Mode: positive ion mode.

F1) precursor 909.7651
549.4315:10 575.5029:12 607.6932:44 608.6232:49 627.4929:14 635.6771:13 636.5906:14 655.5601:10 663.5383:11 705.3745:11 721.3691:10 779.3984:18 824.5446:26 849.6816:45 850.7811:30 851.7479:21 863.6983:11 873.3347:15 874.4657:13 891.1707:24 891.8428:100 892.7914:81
Tentative composition C57H101N2O6+. Another ion of the same compound would help confirm this. RT 1586 s.

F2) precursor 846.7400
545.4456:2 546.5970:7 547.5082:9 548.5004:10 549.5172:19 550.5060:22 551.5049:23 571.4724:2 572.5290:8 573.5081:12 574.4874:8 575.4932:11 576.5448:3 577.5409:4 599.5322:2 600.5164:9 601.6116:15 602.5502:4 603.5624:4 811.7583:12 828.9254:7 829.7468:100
Tentative composition C53H98NO6+. The selected precursor is its M+2 isotope peak. RT 1616 s.

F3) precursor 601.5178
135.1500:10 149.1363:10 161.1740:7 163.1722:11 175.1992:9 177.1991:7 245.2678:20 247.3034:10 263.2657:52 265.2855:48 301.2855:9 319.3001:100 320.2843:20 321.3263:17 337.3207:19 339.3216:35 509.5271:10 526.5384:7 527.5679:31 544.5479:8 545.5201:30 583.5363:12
Tentative composition C39H69O4+. RT 1638 s.

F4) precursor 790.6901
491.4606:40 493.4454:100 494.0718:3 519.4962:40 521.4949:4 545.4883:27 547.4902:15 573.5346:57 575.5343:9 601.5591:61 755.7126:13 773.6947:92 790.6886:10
Tentative composition C49H92NO6+. A better scan would help confirm this. RT 1569 s.

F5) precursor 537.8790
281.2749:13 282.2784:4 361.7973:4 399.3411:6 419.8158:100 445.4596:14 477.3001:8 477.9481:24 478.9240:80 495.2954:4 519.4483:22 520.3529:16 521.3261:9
Reads as inorganic or metal-containing ion. A better scan would help confirm this. RT 1562 s.

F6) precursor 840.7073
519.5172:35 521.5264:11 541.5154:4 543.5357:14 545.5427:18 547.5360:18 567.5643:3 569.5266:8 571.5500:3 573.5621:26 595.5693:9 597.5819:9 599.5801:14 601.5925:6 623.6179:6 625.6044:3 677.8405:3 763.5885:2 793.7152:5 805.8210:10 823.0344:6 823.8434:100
Tentative composition C53H94NO6+. RT 1565 s.

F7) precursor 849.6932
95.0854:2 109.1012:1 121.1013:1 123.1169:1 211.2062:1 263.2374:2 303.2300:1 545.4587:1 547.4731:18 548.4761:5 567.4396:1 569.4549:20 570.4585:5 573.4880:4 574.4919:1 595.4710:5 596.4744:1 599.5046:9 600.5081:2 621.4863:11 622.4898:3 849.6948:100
Tentative composition C53H94NaO6+. RT 1607 s.
Peak assignments: 95.0854 C7H11+; 109.1012 C8H13+; 123.1169 C9H15+; 211.2062 C14H27O+; 263.2374 C18H31O+; 303.2300 C18H32NaO2+; 545.4587 C35H61O4+; 547.4731 C35H63O4+; 599.5046 C39H67O4+; 621.4863 C39H66NaO4+; 849.6948 C53H94NaO6+ (precursor)

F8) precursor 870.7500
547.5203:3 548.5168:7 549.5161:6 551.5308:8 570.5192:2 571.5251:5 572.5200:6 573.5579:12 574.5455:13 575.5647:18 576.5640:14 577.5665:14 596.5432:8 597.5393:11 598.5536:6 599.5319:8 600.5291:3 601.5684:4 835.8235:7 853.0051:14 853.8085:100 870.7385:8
Tentative composition C55H100NO6+. A better scan would help confirm this. Much of the strong signal is not assigned to this ion. RT 1596 s.

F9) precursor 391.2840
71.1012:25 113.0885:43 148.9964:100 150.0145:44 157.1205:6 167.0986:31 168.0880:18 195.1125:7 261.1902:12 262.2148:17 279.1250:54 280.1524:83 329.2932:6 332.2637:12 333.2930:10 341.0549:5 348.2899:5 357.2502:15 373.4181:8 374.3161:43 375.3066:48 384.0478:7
Tentative composition C24H39O4+. Much of the strong signal is not assigned to this ion. RT 1542 s.

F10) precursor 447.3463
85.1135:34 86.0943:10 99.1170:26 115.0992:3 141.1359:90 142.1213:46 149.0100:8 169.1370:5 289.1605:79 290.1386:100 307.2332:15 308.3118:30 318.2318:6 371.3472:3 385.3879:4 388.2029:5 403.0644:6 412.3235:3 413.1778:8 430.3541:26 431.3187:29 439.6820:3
Tentative composition C28H47O4+. A better scan would help confirm this. Much of the strong signal is not assigned to this ion. RT 1532 s.

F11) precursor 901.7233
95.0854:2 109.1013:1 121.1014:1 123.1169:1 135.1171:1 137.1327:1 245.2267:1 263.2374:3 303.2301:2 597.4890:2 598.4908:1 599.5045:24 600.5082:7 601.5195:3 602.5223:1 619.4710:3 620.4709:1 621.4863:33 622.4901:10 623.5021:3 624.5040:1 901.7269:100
Tentative composition C57H98NaO6+. RT 1614 s.
Peak assignments: 95.0854 C7H11+; 109.1013 C8H13+; 123.1169 C9H15+; 263.2374 C18H31O+; 303.2301 C18H32NaO2+; 597.4890 C39H65O4+; 599.5045 C39H67O4+; 901.7269 C57H98NaO6+ (precursor)

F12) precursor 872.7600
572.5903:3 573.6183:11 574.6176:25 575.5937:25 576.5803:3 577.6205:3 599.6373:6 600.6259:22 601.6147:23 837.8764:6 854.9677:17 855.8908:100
The ion is C55H100NO6+. The selected precursor is its M+2 isotope peak. RT 1609 s.

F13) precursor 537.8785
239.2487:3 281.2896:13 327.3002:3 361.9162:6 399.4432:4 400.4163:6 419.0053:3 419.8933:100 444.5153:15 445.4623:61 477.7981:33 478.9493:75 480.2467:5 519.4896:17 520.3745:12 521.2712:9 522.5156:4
Reads as inorganic or metal-containing ion. A better scan would help confirm this. RT 1595 s.

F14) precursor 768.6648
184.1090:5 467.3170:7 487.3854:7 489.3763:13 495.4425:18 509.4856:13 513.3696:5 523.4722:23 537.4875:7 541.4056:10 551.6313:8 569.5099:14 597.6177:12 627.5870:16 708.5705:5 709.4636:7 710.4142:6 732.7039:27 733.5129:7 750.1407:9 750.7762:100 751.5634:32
Tentative composition C53H86NO2+. A better scan would help confirm this. RT 1566 s.

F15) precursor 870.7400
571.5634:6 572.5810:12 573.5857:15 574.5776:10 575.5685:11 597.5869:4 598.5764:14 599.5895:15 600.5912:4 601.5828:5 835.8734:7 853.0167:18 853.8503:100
Tentative composition C55H98NO6+. The selected precursor is its M+2 isotope peak. RT 1585 s.

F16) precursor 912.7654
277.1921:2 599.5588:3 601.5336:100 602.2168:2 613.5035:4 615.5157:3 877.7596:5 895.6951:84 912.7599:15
Tentative composition C57H102NO7+. A better scan would help confirm this. Much of the strong signal is not assigned to this ion. RT 1583 s.

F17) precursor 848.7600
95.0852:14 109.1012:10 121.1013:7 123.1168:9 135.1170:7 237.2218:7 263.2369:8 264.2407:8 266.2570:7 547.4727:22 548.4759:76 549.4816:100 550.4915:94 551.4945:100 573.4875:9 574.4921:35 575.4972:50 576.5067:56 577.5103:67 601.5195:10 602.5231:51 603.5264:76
The ion is C53H100NO6+. The selected precursor is its M+2 isotope peak. RT 1634 s.

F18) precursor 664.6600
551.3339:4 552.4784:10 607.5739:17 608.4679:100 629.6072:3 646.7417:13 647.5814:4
Tentative composition C43H86NO3+. A better scan would help confirm this. Much of the strong signal is not assigned to this ion. RT 1545 s.

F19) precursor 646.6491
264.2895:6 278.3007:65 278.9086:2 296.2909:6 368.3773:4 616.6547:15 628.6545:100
The ion is C43H84NO2+. A better scan would help confirm this. Much of the strong signal is not assigned to this ion. RT 1533 s.

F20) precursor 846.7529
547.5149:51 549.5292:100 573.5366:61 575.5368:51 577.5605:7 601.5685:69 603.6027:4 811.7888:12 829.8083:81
The ion is C53H100NO6+. A better scan would help confirm this. RT 1640 s.

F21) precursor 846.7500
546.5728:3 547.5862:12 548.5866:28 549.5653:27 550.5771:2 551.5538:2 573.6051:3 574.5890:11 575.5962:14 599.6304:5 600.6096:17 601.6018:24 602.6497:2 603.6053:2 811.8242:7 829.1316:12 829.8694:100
Tentative composition C53H100NO6+. A better scan would help confirm this. RT 1607 s.

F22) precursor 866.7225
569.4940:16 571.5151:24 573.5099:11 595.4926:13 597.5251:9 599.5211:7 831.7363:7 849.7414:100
Tentative composition C55H96NO6+. Much of the strong signal is not assigned to this ion. RT 1560 s.

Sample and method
Organism or sample type: Homo sapiens
Mass spectrometer: LTQ Velos ETD
Study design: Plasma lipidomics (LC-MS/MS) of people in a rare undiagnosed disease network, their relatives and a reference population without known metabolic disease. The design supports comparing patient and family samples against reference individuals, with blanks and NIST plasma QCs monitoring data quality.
Method: LC-MS/MS lipidomics positive mode
Material: blood plasma
Clinical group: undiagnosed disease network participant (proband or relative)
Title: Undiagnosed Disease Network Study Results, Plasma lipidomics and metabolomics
